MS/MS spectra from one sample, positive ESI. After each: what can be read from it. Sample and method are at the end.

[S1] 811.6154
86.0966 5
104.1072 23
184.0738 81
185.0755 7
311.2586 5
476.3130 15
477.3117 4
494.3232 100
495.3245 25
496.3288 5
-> Small ions: 104.1072 C5H14NO+, 86.0966 C5H12N+. Often a marker: 104.1072 (choline); isomers are possible. RT = 3.3 min

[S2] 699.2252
106.0639 21
145.0533 17 C4H9N4S+
146.0617 20
165.0918 23
174.0596 19
174.0910 100 C11H12NO+
183.1038 16 C13H13N+•
191.0851 14
211.1456 16
217.1293 18 C8H17N4O3+
239.1469 15
267.1728 43
293.2115 15
297.1788 15
313.1807 15
324.1373 17
332.1865 24
333.0900 24
353.1789 15
371.1743 17
374.2296 16
516.1760 18
-> [M+H]+ of C32H38N6O8S2; a weak lead is CC1(C)SC(C(NC(=O)C(N)c2ccccc2)C(=O)NC(C(=O)NC2C(=O)N3C2SC(C)(C)C3C(=O)O)c2ccccc2)NC1C(=O)O or something close to it. A better scan would help confirm this. RT = 2.3 min.
Ranked candidates: 0.32 CC1(C)SC(C(NC(=O)C(N)c2ccccc2)C(=O)NC(C(=O)NC2C(=O)N3C2SC(C)(C)C3C(=O)O)c2ccccc2)NC1C(=O)O as [M+H]+; 0.26 Ampicillin, CC1(C)SC2C(NC(=O)C(N)c3ccccc3)C(=O)N2C1C(=O)O as [2M+H]+; 0.42 none of these

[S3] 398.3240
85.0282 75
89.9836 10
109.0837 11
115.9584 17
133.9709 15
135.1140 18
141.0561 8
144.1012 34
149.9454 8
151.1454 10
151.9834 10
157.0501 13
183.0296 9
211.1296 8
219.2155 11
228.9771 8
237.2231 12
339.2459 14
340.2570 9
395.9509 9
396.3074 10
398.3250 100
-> Composition C23H44NO4+; not identified further. A better scan would help confirm this. RT = 3.9 min

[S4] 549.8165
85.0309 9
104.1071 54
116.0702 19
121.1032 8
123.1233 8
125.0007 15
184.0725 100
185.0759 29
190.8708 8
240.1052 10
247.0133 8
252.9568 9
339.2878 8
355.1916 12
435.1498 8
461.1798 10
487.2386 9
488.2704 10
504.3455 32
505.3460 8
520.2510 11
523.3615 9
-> Small ions: 116.0702 C5H10NO2+, 104.1071 C5H14NO+. Often a marker: 104.1071 (choline); isomers are possible. RT = 3.8 min

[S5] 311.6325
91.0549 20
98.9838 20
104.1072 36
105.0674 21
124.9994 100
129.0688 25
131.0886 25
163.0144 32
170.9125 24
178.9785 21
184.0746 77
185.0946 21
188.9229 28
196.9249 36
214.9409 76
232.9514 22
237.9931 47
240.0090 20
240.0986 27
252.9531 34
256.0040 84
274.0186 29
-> Small ions: 104.1072 C5H14NO+, 91.0549 C7H7+. Often a marker: 104.1072 (choline), 91.0549 (benzyl or tropylium); isomers are possible. RT = 3.4 min

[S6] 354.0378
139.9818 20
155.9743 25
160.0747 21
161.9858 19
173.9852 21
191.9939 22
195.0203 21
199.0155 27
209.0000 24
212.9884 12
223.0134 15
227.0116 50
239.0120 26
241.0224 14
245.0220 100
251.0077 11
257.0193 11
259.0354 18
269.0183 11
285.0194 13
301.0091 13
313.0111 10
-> Unknown. RT = 0.5 min

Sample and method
Sample origin: Mus musculus
Acquired on: impact
Run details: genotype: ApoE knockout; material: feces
Project: ApoE-Knockout Mice Hypoxia Antibiotics
